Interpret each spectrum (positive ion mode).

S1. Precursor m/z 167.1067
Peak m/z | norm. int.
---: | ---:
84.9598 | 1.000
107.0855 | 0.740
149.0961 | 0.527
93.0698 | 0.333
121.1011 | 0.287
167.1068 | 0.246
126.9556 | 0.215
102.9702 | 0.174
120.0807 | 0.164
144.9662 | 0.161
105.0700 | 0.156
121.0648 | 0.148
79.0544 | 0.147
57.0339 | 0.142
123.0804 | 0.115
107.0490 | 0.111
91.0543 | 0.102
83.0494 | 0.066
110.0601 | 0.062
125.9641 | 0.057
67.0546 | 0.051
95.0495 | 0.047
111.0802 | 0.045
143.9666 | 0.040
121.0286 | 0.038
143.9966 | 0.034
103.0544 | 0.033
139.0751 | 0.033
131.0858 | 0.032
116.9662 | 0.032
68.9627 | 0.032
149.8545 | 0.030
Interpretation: Neutral losses: H2O to 149.0961, CH2O2 to 121.1011, C2H6O to 121.0648, C2H4O2 to 107.0855. Low-mass fragments fit 149.0961 C10H13O+, 123.0804 C8H11O+, 121.1011 C9H13+, 121.0648 C8H9O+, 120.0807 C8H10N+, 110.0601 C6H8NO+, 107.0855 C8H11+, 107.0490 C7H7O+, 105.0700 C8H9+, 93.0698 C7H9+, 91.0543 C7H7+, 83.0494 C5H7O+, 79.0544 C6H7+, 67.0546 C5H7+, 57.0339 C3H5O+. Often a marker: 120.0807 (phenylalanine immonium); isomers are possible. Observed at 2.2 min.

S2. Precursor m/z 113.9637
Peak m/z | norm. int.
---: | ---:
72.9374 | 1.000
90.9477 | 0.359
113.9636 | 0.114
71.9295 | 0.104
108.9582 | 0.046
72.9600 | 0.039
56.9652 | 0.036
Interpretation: Likely inorganic or metal-containing ion. Observed at 2.2 min.

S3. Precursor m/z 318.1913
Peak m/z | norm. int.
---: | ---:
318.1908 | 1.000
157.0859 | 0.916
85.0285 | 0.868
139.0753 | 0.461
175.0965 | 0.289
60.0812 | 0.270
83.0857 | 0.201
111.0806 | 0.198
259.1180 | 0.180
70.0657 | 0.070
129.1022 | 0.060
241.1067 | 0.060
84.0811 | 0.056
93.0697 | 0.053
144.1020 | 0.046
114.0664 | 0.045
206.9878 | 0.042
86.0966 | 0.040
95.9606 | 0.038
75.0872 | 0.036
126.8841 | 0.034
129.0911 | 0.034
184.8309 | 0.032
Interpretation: A weak lead: CAR 8:1;O2, C15H27NO6, [M+H]+. Observed at 2.2 min.
Peak formulas, by exact mass: 60.0812 C3H10N+; 70.0657 C4H8N+; 83.0857 C6H11+; 84.0811 C5H10N+; 85.0285 C4H5O2+; 86.0966 C5H12N+; 93.0697 C7H9+; 111.0806 C7H11O+; 139.0753 C8H11O2+; 144.1020 C7H14NO2+; 157.0859 C8H13O3+; 175.0965 C8H15O4+; 241.1067 C12H17O5+ (loss of C3H11NO); 259.1180 C12H19O6+ (loss of C3H9N); 318.1908 precursor

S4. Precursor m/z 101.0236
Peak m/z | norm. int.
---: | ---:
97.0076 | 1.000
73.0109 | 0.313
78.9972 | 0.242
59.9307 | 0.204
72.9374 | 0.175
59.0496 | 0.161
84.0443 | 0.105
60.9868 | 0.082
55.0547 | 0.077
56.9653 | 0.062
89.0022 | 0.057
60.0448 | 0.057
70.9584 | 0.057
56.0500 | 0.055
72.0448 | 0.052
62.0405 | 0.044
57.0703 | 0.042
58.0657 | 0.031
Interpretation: No confident match or formula. Observed at 2.1 min.

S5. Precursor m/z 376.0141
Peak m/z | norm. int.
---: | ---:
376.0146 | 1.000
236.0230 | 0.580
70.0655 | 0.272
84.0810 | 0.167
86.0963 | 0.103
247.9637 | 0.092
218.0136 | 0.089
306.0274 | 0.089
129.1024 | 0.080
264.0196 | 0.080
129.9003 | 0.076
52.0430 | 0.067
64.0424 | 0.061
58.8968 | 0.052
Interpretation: Low-mass fragments fit 129.1024 C6H13N2O+, 86.0963 C5H12N+, 84.0810 C5H10N+, 70.0655 C4H8N+. Often a marker: 86.0963 (leucine or isoleucine immonium), 84.0810 (lysine or pipecolate immonium), 70.0655 (proline immonium); isomers are possible. Observed at 2.1 min.

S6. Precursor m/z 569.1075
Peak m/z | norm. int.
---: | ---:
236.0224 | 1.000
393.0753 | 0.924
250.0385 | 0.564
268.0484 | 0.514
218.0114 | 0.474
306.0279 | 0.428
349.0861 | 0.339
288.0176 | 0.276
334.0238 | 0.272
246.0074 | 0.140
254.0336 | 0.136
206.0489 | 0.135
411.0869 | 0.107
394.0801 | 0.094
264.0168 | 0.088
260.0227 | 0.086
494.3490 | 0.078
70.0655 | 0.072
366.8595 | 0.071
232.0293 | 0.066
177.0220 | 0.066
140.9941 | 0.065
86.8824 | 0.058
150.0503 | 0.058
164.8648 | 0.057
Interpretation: Neutral losses: C6H8O6 to 393.0753. Low-mass fragments fit 70.0655 C4H8N+. Observed at 2.1 min.

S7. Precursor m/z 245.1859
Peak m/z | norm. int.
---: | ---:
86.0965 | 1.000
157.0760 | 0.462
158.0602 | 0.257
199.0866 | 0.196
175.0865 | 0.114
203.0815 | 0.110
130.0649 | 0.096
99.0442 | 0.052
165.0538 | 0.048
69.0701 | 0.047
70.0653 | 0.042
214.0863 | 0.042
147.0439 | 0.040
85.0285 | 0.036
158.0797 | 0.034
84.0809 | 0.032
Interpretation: C12H25N2O3+; most likely C12H24N2O3 as [M+H]+. No structure assigned. Some main peaks are unassigned, so the spectrum may be mixed. Observed at 2.1 min.

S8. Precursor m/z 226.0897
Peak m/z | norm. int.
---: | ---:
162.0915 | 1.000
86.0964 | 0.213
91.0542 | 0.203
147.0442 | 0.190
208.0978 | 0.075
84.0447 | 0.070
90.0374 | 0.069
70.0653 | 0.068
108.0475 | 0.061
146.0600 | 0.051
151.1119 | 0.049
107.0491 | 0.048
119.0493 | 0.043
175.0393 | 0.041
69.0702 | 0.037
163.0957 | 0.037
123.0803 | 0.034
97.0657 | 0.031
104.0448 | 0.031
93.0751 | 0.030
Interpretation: C11H16NO2S+; most likely C11H15NO2S as [M+H]+. No structure assigned. Observed at 2.1 min.
Peak formulas, by exact mass: 70.0653 C4H8N+; 84.0447 C4H6NO+; 86.0964 C5H12N+; 90.0374 C3H8NS+; 91.0542 C7H7+; 107.0491 C7H7O+; 108.0475 C3H10NOS+; 119.0493 C8H7O+; 146.0600 C9H8NO+ (loss of C2H8OS); 147.0442 C9H7O2+ (loss of C2H9NS); 151.1119 C10H15O+ (loss of CHNOS); 162.0915 C10H12NO+ (loss of CH4OS)

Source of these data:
Organism: Mus musculus
Mass spectrometer: Q Exactive
Sample: sex: female; extract: methanol-water (1:1); material: kidney; method: C18 reverse phase, positive ESI, Q Exactive
Data set: ABX 3D Mouse Plates 17-21
Keywords: Antibiotics, mouse models
